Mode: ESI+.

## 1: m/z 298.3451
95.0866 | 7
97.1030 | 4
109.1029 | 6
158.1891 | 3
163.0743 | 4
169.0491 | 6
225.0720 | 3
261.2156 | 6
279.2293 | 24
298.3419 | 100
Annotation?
Fragments with one fitting formula: 158.1891 C10H24N+, 97.1030 C7H13+, 95.0866 C7H11+. No formula scored well. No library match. Observed at 378 s.

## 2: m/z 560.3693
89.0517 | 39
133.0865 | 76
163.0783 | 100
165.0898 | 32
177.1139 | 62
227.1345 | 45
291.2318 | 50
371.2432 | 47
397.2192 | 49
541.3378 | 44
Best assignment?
No formula scored well. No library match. Observed at 379 s.

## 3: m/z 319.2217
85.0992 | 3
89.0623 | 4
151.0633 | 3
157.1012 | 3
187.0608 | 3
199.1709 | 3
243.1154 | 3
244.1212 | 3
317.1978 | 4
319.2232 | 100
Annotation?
Best ion formula, uncertain: C18H32NaO3+. This ion alone may not settle the call. Observed at 383 s.

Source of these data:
Species: Homo sapiens
MS platform: maXis
Treatment: decomposition of donor body outdoors
Extract: 80% methanol
Clinical group: deceased
Method: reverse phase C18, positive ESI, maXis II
Material: skin swab
Title: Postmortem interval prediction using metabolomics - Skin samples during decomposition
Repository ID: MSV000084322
